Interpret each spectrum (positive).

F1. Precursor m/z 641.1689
129.1035 4
167.0701 21 C9H11O3+
173.0883 3
177.0499 5
181.0500 100 C9H9O4+
182.0547 4
209.0818 22 C11H13O4+
562.0040 3
ID: Tentative composition C28H33O17+. Retention 229 s.

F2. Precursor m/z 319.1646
106.0655 8 C7H8N+
132.0827 4
134.0613 16 C8H8NO+
135.0685 8
136.0771 3
148.0759 100 C9H10NO+
149.0808 9
166.0873 68 C9H12NO2+
167.0918 5
176.0716 23 C10H10NO2+
194.0816 47 C10H12NO3+
195.0876 6
231.1476 5
259.1453 4 C15H19N2O2+
ID: Ion C17H23N2O4+, likely [M+H]+ of C17H22N2O4; structure open. Retention 240 s.

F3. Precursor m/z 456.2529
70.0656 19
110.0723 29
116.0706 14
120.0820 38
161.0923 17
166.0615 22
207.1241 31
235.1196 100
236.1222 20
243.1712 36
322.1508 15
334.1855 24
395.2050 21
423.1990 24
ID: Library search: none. No confident formula. Small ions: 161.0923 C6H13N2O3+, 116.0706 C5H10NO2+, 70.0656 C4H8N+. Retention 241 s.

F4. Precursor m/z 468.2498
110.0709 4
120.0824 3
121.0896 3
156.0782 2
271.1447 4
283.1480 4
285.1602 29 C17H21N2O2+
286.1636 8
343.1658 16 C19H23N2O4+
344.1734 100 C19H24N2O4+•
345.1761 19
346.1818 4
468.2501 7 precursor
ID: Tentative composition C26H34N3O5+. May be an in-source fragment. Retention 243 s.

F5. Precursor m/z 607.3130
120.0806 8 C8H10N+
255.0661 20 C15H11O4+
330.1593 9
343.1632 19 C14H23N4O6+
358.1553 16 C22H20N3O2+
359.1609 100 C19H23N2O5+
360.1634 17
374.0210 12
375.1230 16 C23H19O5+
464.2190 21 C26H30N3O5+
465.2226 23
482.2219 20 C30H30N2O4+•
483.2339 9
589.2944 10
ID: Ion C33H43N4O7+, likely [M+H]+ of C33H42N4O7; structure open. Retention 246 s.

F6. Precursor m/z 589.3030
343.1658 100 C19H23N2O4+
344.1693 22
464.2210 2
466.2318 8
467.2383 6
589.3002 6 precursor
ID: [M+H]+ of C33H40N4O6; best candidate, uncertain: C=CC1=C(C)C(CC2=NC(=Cc3[nH]c(CC4NC(=O)C(C)=C4CC)c(C)c3CCC(=O)O)C(CCC(=O)O)=C2C)NC1=O. Retention 253 s.
Candidates for C33H40N4O6 [M+H]+, with the chance of each: C=CC1=C(C)C(CC2=NC(=Cc3[nH]c(CC4NC(=O)C(C)=C4CC)c(C)c3CCC(=O)O)C(CCC(=O)O)=C2C)NC1=O 55%; other 45%

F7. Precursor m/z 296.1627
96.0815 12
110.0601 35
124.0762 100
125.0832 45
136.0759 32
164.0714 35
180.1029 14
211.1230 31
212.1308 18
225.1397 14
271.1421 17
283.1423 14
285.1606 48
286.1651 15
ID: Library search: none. No confident formula. Small ions: 136.0759 C8H10NO+, 124.0762 C7H10NO+, 110.0601 C6H8NO+, 96.0815 C6H10N+. Retention 255 s.

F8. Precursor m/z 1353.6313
109.0289 27 C6H5O2+
127.0396 28 C6H7O3+
141.0181 15 C6H5O4+
163.0601 22 C6H11O5+
169.0502 80 C8H9O4+
187.0595 61
247.0818 100 C10H15O7+
379.1275 24
421.3460 33
439.3578 71 C30H47O2+
440.3590 23
457.3672 71
458.3723 25
615.3920 15
ID: Ion C63H101O31+, likely [M+H]+ of C63H100O31; structure open. Retention 268 s.
Candidates for C63H100O31 [M+H]+, with the chance of each: CC(=O)OCC1OC(OC2C(O)COC(OC3C(O)C(C)(C)CC4C5=CCC6C7(C)CCC(OC8OC(C(=O)O)C(O)C(O)C8OC8OC(CO)C(O)C(O)C8OC8OC(CO)C(O)C(O)C8O)C(C)(CO)C7CCC6(C)C5(C)CCC43C)C2O)C(O)C(O)C1OC(C)=O (in silico) 7%; CC(=O)OCC1OC(OC2C(O)COC(OC3C(O)C(C)(C)CC4C5=CCC6C7(C)CCC(OC8OC(C(=O)O)C(O)C(O)C8OC8OC(CO)C(O)C(O)C8OC8OC(CO)C(O)C(O)C8O)C(C)(CO)C7CCC6(C)C5(C)CCC43C)C2O)C(O)C(OC(C)=O)C1O (in silico) 5%; other 88%

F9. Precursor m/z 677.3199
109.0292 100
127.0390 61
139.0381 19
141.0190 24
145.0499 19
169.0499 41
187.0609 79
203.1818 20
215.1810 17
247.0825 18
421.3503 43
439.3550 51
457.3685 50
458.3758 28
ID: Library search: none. No confident formula. Small ions: 141.0190 C6H5O4+, 109.0292 C6H5O2+. Retention 268 s.

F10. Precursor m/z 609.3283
124.0766 8 C7H10NO+
164.0720 4
180.1025 100 C10H14NO2+
181.1060 11
182.0807 4
301.1581 2
303.1709 40 C17H23N2O3+
304.1759 8
317.1483 3
484.2415 10
485.2497 3
ID: Ion C33H45N4O7+, likely [M+H]+ of C33H44N4O7; structure open. Retention 277 s.
Candidates for C33H44N4O7 [M+H]+, with the chance of each: CCC1=C(C)C(Cc2[nH]c(Cc3[nH]c(CC4NC(=O)C(C)=C4CCO)c(C)c3CCC(=O)O)c(CCC(=O)O)c2C)NC1=O 30%; CC=C1C(=O)NC(Cc2[nH]c(Cc3[nH]c(=CC4NC(=O)C(C)C4CC)c(=CO)c3CCC(=O)O)c(CCC(=O)O)c2C)C1C 4%; CCC1C(=O)NC(Cc2[nH]c(Cc3[nH]c(C=C4NC(=O)C(C)C4CC)c(C)c3CCC(=O)O)c(CCC(=O)O)c2C)C1=CO 4%; other 62%

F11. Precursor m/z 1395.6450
109.0284 9 C6H5O2+
127.0393 14 C6H7O3+
145.0496 8 C6H9O4+
163.0615 10
169.0495 24 C8H9O4+
187.0612 18
211.0610 7
229.0701 60
289.0916 100
290.0955 15
421.3469 13
439.3667 10
457.3689 22
458.3735 7
ID: Tentative composition C70H95N10O16S2+. Another ion of the same compound would help confirm this. Retention 281 s.

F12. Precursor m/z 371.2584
107.0866 26 C8H11+
131.0854 20 C10H11+
133.1017 19 C10H13+
145.1011 26 C11H13+
147.1177 24 C11H15+
159.1173 39 C12H15+
173.1329 21 C13H17+
185.1336 18 C14H17+
199.1490 30 C15H19+
213.1640 29 C16H21+
335.2368 19 C24H31O+
353.2487 31 C24H33O2+
355.2638 100
371.2623 22 precursor
ID: Composition C24H35O3+; not identified further. Retention 284 s.

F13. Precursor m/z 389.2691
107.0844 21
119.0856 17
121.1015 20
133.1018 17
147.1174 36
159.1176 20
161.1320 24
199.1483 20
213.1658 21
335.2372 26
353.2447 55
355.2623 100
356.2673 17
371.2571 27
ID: Composition C24H37O4+; not identified further. Retention 284 s.

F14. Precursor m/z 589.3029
333.1854 9 C23H25O2+
346.1935 16 C22H24N3O+
348.2082 28 C22H26N3O+
392.1980 15 C23H26N3O3+
405.2080 9 C26H29O4+
406.2133 21 C24H28N3O3+
421.2379 22 C27H33O4+
422.2390 8
447.2169 8
464.2184 100 C26H30N3O5+
465.2255 79 C26H31N3O5+•
466.2304 30
467.2344 7
589.3020 21 precursor
ID: Ion C33H41N4O6+, likely [M+H]+ of C33H40N4O6; structure open. Retention 287 s.
Candidates for C33H40N4O6 [M+H]+, with the chance of each: CC=C1C(=CC2=NC(=Cc3[nH]c(CC4NC(=O)C(CC)=C4C)c(C)c3CCC(=O)O)C(CCC(=O)O)=C2C)NC(=O)C1C (in silico) 13%; other 87%

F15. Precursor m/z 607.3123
124.0743 8
148.0759 23 C9H10NO+
149.0828 7 C7H9N4+
166.0872 100 C9H12NO2+
167.0902 14
180.1031 42 C10H14NO2+
181.1053 7
273.1583 16
287.1390 13 C16H19N2O3+
291.1711 19 C16H23N2O3+
303.1725 28 C17H23N2O3+
304.1730 8
305.1546 8 C21H21O2+
306.1533 7
ID: Tentative composition C33H43N4O7+. Retention 294 s.

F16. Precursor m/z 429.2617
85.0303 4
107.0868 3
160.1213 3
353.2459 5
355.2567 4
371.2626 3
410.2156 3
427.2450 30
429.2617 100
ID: Composition C24H38NaO5+; not identified further. Retention 304 s.

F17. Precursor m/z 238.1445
91.0558 3
108.0824 4
109.0651 12 C7H9O+
109.1013 4 C8H13+
119.0854 7 C9H11+
121.0883 3
136.1127 29 C9H14N+
137.0956 9 C9H13O+
148.0758 18 C9H10NO+
149.0827 4
150.1281 4 C10H16N+
178.1229 100 C11H16NO+
179.1275 13
238.1446 14 precursor
ID: Ion C13H20NO3+, likely [M+H]+ of C13H19NO3; structure open. Retention 307 s.

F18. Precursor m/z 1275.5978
109.0287 29 C6H5O2+
127.0400 7 C6H7O3+
141.0187 5 C6H5O4+
169.0499 100 C8H9O4+
170.0533 8
211.0609 7 C10H11O5+
271.0816 19 C12H15O7+
331.1030 51 C14H19O9+
332.1056 9
421.3475 10 C30H45O+
422.3527 5
439.3577 16 C30H47O2+
440.3592 6
457.3689 10 C30H49O3+
ID: [M+H]+ of C61H94O28; probably Soyasaponin Af, CC(=O)OCC1OC(OC2C(O)COC(OC3C(O)C(C)(C)CC4C5=CCC6C7(C)CCC(OC8OC(C(=O)O)C(O)C(O)C8OC8OC(CO)C(O)C(O)C8O)C(C)(CO)C7CCC6(C)C5(C)CCC43C)C2O)C(OC(C)=O)C(OC(C)=O)C1OC(C)=O or a near isomer. Retention 312 s.
Candidates for C61H94O28 [M+H]+, with the chance of each: Soyasaponin Af, CC(=O)OCC1OC(OC2C(O)COC(OC3C(O)C(C)(C)CC4C5=CCC6C7(C)CCC(OC8OC(C(=O)O)C(O)C(O)C8OC8OC(CO)C(O)C(O)C8O)C(C)(CO)C7CCC6(C)C5(C)CCC43C)C2O)C(OC(C)=O)C(OC(C)=O)C1OC(C)=O 78%; other 22%

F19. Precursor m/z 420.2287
130.0662 12 C9H8N+
131.0698 3
164.0720 3
166.0871 31 C9H12NO2+
167.0914 2
180.1035 8
222.1214 2
236.1331 3
277.1293 2
295.1448 100 C18H19N2O2+
296.1471 16
ID: Tentative composition C25H30N3O3+. Retention 314 s.

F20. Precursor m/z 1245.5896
109.0291 41 C6H5O2+
127.0398 8 C6H7O3+
139.0384 10
141.0190 6 C6H5O4+
169.0500 100 C8H9O4+
170.0536 12
211.0609 11 C10H11O5+
271.0811 18 C12H15O7+
331.1032 47 C14H19O9+
332.1065 8
421.3478 20 C30H45O+
439.3597 17 C30H47O2+
440.3619 9
457.3669 17
ID: [M+H]+ of C60H92O27; a weak lead is Soyasaponin Ah, CC(=O)OCC1OC(OC2C(O)COC(OC3C(O)C(C)(C)CC4C5=CCC6C7(C)CCC(OC8OC(C(=O)O)C(O)C(O)C8OC8OCC(O)C(O)C8O)C(C)(CO)C7CCC6(C)C5(C)CCC43C)C2O)C(OC(C)=O)C(OC(C)=O)C1OC(C)=O or something close to it. Retention 315 s.
Candidates for C60H92O27 [M+H]+, with the chance of each: Soyasaponin Ah, CC(=O)OCC1OC(OC2C(O)COC(OC3C(O)C(C)(C)CC4C5=CCC6C7(C)CCC(OC8OC(C(=O)O)C(O)C(O)C8OC8OCC(O)C(O)C8O)C(C)(CO)C7CCC6(C)C5(C)CCC43C)C2O)C(OC(C)=O)C(OC(C)=O)C1OC(C)=O 69%; other 31%

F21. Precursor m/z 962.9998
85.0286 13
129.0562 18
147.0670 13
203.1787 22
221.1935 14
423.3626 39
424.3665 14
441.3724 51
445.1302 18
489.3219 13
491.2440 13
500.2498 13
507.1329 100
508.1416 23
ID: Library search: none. No confident formula. Small ions: 147.0670 C7H7N4+, 85.0286 C4H5O2+. Retention 327 s.

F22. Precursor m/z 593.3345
124.0741 11 C5H8N4+•
166.0876 4 C9H12NO2+
180.1027 100 C10H14NO2+
181.1075 21
303.1730 71 C20H21N3+•
304.1758 11
343.1681 25 C22H21N3O+•
344.1685 11
467.3112 5
468.2290 5
469.2549 6
571.2573 7
591.2838 9
591.3535 7
ID: [M+H]+ of C33H44N4O6; best candidate, uncertain: Urobilinogen, CCC1=C(C)C(Cc2[nH]c(Cc3[nH]c(CC4NC(=O)C(C)=C4CC)c(C)c3CCC(=O)O)c(CCC(=O)O)c2C)NC1=O. Retention 328 s.
Candidates for C33H44N4O6 [M+H]+, with the chance of each: Urobilinogen, CCC1=C(C)C(Cc2[nH]c(Cc3[nH]c(CC4NC(=O)C(C)=C4CC)c(C)c3CCC(=O)O)c(CCC(=O)O)c2C)NC1=O 63%; CCC1=C(C)C(Cc2[nH]c(Cc3[nH]c(CC4NC(=O)C(CC)=C4C)c(C)c3CCC(=O)O)c(CCC(=O)O)c2C)NC1=O 6%; other 31%

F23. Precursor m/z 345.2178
146.0612 33 C9H8NO+
147.0568 18
161.0716 10 C9H9N2O+
162.0545 9 C9H8NO2+
184.0777 21
185.0772 10
187.0877 9 C11H11N2O+
206.0683 14 C10H10N2O3+•
216.0663 13 C12H10NO3+
219.0768 20 C11H11N2O3+
284.2014 35 C19H26NO+
285.1972 100 C18H25N2O+
286.1997 20
345.2169 29 precursor
ID: Ion C20H29N2O3+, likely [M+H]+ of C20H28N2O3; structure open. Retention 329 s.

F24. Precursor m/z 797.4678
141.0187 62 C6H5O4+
159.0280 18
163.0609 20 C6H11O5+
177.1645 18 C13H21+
189.1626 14
203.1787 30
217.1965 19 C16H25+
221.1923 15
247.2063 16 C17H27O+
405.3520 18 C30H45+
423.3629 100 C30H47O+
424.3635 25
441.3722 76
442.3750 36
ID: [M+H]+ of C42H68O14; a weak lead is Soyasaponin III, CC1(C)CC(O)C2(C)CCC3(C)C(=CCC4C5(C)CCC(OC6OC(C(=O)O)C(O)C(O)C6OC6OC(CO)C(O)C(O)C6O)C(C)(CO)C5CCC43C)C2C1 or something close to it. Retention 333 s.
Candidates for C42H68O14 [M+H]+, with the chance of each: Soyasaponin III, CC1(C)CC(O)C2(C)CCC3(C)C(=CCC4C5(C)CCC(OC6OC(C(=O)O)C(O)C(O)C6OC6OC(CO)C(O)C(O)C6O)C(C)(CO)C5CCC43C)C2C1 69%; CC1(C)CC2C3=CCC4C5(C)CCC(OC6OC(C(=O)O)C(O)C(O)C6OC6OC(CO)C(O)C(O)C6O)C(C)(CO)C5CCC4(C)C3(C)CCC2(C)CC1O 7%; other 24%

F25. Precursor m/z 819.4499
197.0760 8
269.0576 5
361.0743 15 C12H18NaO11+
429.2564 7
819.4519 100 precursor
ID: Ion C42H68NaO14+, likely [M+Na]+ of C42H68O14; structure open. Retention 334 s.
Candidates for C42H68O14 [M+Na]+, with the chance of each: Soyasaponin III, CC1(C)CC(O)C2(C)CCC3(C)C(=CCC4C5(C)CCC(OC6OC(C(=O)O)C(O)C(O)C6OC6OC(CO)C(O)C(O)C6O)C(C)(CO)C5CCC43C)C2C1 40%; CC1(C)CC2C3=CCC4C5(C)CCC(OC6OC(C(=O)O)C(O)C(O)C6OC6OC(CO)C(O)C(O)C6O)C(C)(CO)C5CCC4(C)C3(C)CCC2(C)CC1O 8%; other 52%

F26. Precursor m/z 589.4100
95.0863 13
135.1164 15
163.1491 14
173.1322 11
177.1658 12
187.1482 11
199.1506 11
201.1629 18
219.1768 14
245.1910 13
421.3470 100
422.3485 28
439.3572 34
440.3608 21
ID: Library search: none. No confident formula. Small ions: 163.1491 C12H19+, 95.0863 C7H11+. Retention 335 s.

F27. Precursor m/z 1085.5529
127.0394 7 C6H7O3+
141.0177 7
145.0504 40 C6H9O4+
163.0612 16 C6H11O5+
177.1630 7
203.1796 9 C15H23+
217.1955 8 C16H25+
405.3518 22 C30H45+
406.3538 8
423.3631 100 C30H47O+
424.3659 29
567.4049 16
581.3872 8
599.3928 11
ID: [M+H]+ of C54H84O22; a weak lead is CC1=C(O)C(=O)CC(OC2CC(C)(C)CC3C4=CCC5C6(C)CCC(OC7OC(C(=O)O)C(O)C(O)C7OC7OC(CO)C(O)C(O)C7OC7OC(CO)C(O)C(O)C7O)C(C)(CO)C6CCC5(C)C4(C)CCC23C)O1 or something close to it. Likely class: Prenol lipids. Retention 340 s.
Candidates for C54H84O22 [M+H]+, with the chance of each: CC1=C(O)C(=O)CC(OC2CC(C)(C)CC3C4=CCC5C6(C)CCC(OC7OC(C(=O)O)C(O)C(O)C7OC7OC(CO)C(O)C(O)C7OC7OC(CO)C(O)C(O)C7O)C(C)(CO)C6CCC5(C)C4(C)CCC23C)O1 70%; CC1=C(O)C(=O)CC(OC23CCC(C)(C)CC2C2=CCC4C5(C)CCC(OC6OC(C(=O)O)C(O)C(O)C6OC6OC(CO)C(O)C(O)C6OC6OC(CO)C(O)C(O)C6O)C(C)(CO)C5CCC4(C)C2(C)CC3C)O1 7%; other 23%

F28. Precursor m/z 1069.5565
127.0391 9 C6H7O3+
141.0189 6 C6H5O4+
145.0500 27 C6H9O4+
147.0654 6 C6H11O4+
201.1643 6 C15H21+
203.1799 7 C15H23+
217.1955 11 C16H25+
405.3526 23 C30H45+
406.3557 8
423.3629 100 C30H47O+
424.3659 32
567.4049 13
581.3824 7
599.3937 8
ID: [M+H]+ of C54H84O21; probably Soyasaponin bg, CC1=C(O)C(=O)CC(OC2CC(C)(C)CC3C4=CCC5C6(C)CCC(OC7OC(C(=O)O)C(O)C(O)C7OC7OC(CO)C(O)C(O)C7OC7OC(C)C(O)C(O)C7O)C(C)(CO)C6CCC5(C)C4(C)CCC23C)O1 or a near isomer. Retention 343 s.
Candidates for C54H84O21 [M+H]+, with the chance of each: Soyasaponin bg, CC1=C(O)C(=O)CC(OC2CC(C)(C)CC3C4=CCC5C6(C)CCC(OC7OC(C(=O)O)C(O)C(O)C7OC7OC(CO)C(O)C(O)C7OC7OC(C)C(O)C(O)C7O)C(C)(CO)C6CCC5(C)C4(C)CCC23C)O1 72%; other 28%

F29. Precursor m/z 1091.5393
85.0285 2 C4H5O2+
127.0397 3 C6H7O3+
129.0542 3 C6H9O3+
145.0494 7 C6H9O4+
147.0636 2
331.1046 1 C14H19O9+
423.3633 4 C30H47O+
424.3639 2
445.1330 1 C17H26NaO12+
507.1334 16 C18H28NaO15+
508.1322 2 C34H20O5+•
963.4633 2 C49H71O19+
981.4756 1 C49H73O20+
1091.5398 100 precursor
ID: [M+Na]+ of C54H84O21; a weak lead is Soyasaponin bg, CC1=C(O)C(=O)CC(OC2CC(C)(C)CC3C4=CCC5C6(C)CCC(OC7OC(C(=O)O)C(O)C(O)C7OC7OC(CO)C(O)C(O)C7OC7OC(C)C(O)C(O)C7O)C(C)(CO)C6CCC5(C)C4(C)CCC23C)O1 or something close to it. Retention 343 s.
Candidates for C54H84O21 [M+Na]+, with the chance of each: Soyasaponin bg, CC1=C(O)C(=O)CC(OC2CC(C)(C)CC3C4=CCC5C6(C)CCC(OC7OC(C(=O)O)C(O)C(O)C7OC7OC(CO)C(O)C(O)C7OC7OC(C)C(O)C(O)C7O)C(C)(CO)C6CCC5(C)C4(C)CCC23C)O1 70%; other 30%

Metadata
Organism or sample type: Acinonyx jubatus
Acquired on: maXis
Material: feces
Method: C18 positive ESI maXis
Health: healthy
Time: DAY 24
Dataset: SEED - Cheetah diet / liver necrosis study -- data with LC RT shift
